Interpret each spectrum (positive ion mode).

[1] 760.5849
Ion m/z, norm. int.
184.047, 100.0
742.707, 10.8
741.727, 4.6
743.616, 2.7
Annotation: Composition C42H83NO8P+; not identified further. A better scan would help confirm this. Much of the strong signal is not assigned to this ion. RT 20.9 min.

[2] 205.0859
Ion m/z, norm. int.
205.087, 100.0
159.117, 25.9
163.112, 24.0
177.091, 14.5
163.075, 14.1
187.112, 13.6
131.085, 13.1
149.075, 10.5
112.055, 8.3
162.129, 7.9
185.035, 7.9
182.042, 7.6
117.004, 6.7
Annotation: Tentative composition C12H13O3+. A better scan would help confirm this. RT 20.8 min.

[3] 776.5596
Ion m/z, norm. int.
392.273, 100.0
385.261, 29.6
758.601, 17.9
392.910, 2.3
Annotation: Tentative composition C45H79NO7P+. Likely class: Glycerophospholipids. A better scan would help confirm this. RT 21.3 min.

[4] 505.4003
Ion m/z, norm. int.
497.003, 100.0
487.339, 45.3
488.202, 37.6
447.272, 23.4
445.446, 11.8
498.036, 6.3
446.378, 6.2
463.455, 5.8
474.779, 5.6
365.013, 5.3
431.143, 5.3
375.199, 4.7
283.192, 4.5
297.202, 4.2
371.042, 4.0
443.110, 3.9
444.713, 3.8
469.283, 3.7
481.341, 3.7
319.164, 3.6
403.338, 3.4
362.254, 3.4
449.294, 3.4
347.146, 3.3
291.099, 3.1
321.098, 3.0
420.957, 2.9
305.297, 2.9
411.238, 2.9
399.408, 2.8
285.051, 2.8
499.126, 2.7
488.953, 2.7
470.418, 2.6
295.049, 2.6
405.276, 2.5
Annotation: Tentative composition C30H53N2O4+. A better scan would help confirm this. RT 21.3 min.

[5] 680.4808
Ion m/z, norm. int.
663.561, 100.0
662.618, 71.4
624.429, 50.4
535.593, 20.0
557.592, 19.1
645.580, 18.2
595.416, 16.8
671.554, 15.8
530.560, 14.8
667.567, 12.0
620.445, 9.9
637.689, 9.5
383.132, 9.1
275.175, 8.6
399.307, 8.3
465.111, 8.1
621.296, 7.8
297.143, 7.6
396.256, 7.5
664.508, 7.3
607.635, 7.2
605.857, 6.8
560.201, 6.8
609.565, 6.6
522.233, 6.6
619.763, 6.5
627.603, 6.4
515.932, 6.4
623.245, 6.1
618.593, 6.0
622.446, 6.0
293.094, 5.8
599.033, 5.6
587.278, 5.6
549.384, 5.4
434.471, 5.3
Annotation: Tentative composition C42H67NO4P+. Another ion of the same compound would help confirm this. RT 21.0 min.

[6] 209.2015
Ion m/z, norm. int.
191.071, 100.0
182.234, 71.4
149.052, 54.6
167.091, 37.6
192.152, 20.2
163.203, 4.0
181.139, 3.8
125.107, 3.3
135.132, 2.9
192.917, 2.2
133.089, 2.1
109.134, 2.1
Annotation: Composition C13H25N2+; not identified further. A better scan would help confirm this. RT 21.4 min.

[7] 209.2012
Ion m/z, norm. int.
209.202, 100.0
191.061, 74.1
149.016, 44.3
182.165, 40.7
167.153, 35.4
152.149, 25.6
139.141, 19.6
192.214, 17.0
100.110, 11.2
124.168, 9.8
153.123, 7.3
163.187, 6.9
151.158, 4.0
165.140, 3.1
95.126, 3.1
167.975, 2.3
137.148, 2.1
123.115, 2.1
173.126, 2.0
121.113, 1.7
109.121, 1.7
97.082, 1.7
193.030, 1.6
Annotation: Tentative composition C13H25N2+. A better scan would help confirm this. RT 20.8 min.

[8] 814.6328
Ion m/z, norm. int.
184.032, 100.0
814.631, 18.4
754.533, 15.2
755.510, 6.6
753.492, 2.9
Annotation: Ion C46H89NO8P+, likely [M+H]+ of C46H88NO8P; structure open. A better scan would help confirm this. RT 21.9 min.

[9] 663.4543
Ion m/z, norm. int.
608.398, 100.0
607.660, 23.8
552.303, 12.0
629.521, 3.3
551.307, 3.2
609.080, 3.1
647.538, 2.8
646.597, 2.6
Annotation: Likely Tris(2,4-di-tert-butylphenyl)phosphate, CC(C)(C)c1ccc(OP(=O)(Oc2ccc(C(C)(C)C)cc2C(C)(C)C)Oc2ccc(C(C)(C)C)cc2C(C)(C)C)c(C(C)(C)C)c1 (C42H63O4P, [M+H]+). Likely class: Organic phosphoric acids and derivatives. A better scan would help confirm this. RT 21.2 min.
Peak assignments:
- 608.398 C38H57O4P+•
Possible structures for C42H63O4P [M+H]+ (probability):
- Tris(2,4-di-tert-butylphenyl)phosphate, CC(C)(C)c1ccc(OP(=O)(Oc2ccc(C(C)(C)C)cc2C(C)(C)C)Oc2ccc(C(C)(C)C)cc2C(C)(C)C)c(C(C)(C)C)c1 (78%)
- other (22%)

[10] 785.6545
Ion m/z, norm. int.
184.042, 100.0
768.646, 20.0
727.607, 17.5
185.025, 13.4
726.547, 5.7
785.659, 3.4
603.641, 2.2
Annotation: Composition C45H90N2O6P+; not identified further. A better scan would help confirm this. RT 21.9 min.

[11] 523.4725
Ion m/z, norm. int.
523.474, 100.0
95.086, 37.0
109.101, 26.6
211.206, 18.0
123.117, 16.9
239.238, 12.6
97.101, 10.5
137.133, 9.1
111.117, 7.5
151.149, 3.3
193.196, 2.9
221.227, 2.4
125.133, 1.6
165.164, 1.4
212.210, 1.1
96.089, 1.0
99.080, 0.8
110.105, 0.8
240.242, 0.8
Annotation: Tentative composition C33H63O4+. RT 21.8 min.
Peak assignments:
- 523.474 precursor
- 239.238 C16H31O+
- 221.227 C16H29+
- 211.206 C14H27O+
- 193.196 C14H25+
- 151.149 C11H19+
- 137.133 C10H17+
- 125.133 C9H17+
- 123.117 C9H15+
- 111.117 C8H15+
- 109.101 C8H13+
- 97.101 C7H13+
- 95.086 C7H11+

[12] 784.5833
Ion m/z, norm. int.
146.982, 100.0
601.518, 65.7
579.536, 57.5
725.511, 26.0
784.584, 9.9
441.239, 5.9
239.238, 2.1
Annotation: Tentative composition C42H84NNaO8P+. Likely class: Glycerophospholipids. RT 21.8 min.
Peak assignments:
- 784.584 precursor
- 725.511 C39H75NaO8P+
- 441.239 C21H39NaO6P+
- 146.982 C2H5NaO4P+

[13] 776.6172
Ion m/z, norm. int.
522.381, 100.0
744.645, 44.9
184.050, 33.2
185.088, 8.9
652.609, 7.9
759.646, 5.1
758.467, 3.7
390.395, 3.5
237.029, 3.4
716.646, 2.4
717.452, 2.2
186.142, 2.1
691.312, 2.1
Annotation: Composition C43H87NO8P+; not identified further. A better scan would help confirm this. Much of the strong signal is not assigned to this ion. RT 20.9 min.

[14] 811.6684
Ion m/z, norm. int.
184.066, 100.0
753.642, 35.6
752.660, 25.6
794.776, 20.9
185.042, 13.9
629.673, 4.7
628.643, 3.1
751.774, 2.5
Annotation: Likely the lipid SM 42:3;O2 (C47H91N2O6P, [M+H]+). A better scan would help confirm this. RT 22.0 min.
Peak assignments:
- 629.673 C43H85N2+

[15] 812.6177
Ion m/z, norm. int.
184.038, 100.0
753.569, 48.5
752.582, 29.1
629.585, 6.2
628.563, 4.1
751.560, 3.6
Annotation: Likely the lipid PC 38:3 (C46H86NO8P, [M+H]+). RT 21.7 min.
Peak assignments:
- 753.569 C43H80NO7P+•
- 629.585 C42H77O3+
- 184.038 C4H11NO5P+

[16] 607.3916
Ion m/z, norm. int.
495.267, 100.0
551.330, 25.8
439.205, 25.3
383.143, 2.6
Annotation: Ion C38H56O4P+, likely [M+H]+ of C38H55O4P; structure open. Likely class: Organic phosphoric acids and derivatives. RT 21.0 min.
Peak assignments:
- 551.330 C34H48O4P+
- 495.267 C30H40O4P+
- 439.205 C26H32O4P+
Possible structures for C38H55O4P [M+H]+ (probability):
- CC(C)(C)c1ccc(OP(=O)(Oc2ccc(C(C)(C)C)cc2C(C)(C)C)Oc2ccc(C(C)(C)C)cc2C(C)(C)C)cc1 (in silico) (16%)
- (2-tert-butylphenyl) bis(2,4-ditert-butylphenyl) phosphate, CC(C)(C)c1ccc(OP(=O)(Oc2ccccc2C(C)(C)C)Oc2ccc(C(C)(C)C)cc2C(C)(C)C)c(C(C)(C)C)c1 (4%)
- other (80%)

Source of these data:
Organism or sample type: Homo sapiens
Instrument: LTQ Velos ETD
Run details: material: cerebrospinal fluid; clinical group: reference population (no known metabolic disease); method: lipidomics LC-MS/MS positive mode
Title: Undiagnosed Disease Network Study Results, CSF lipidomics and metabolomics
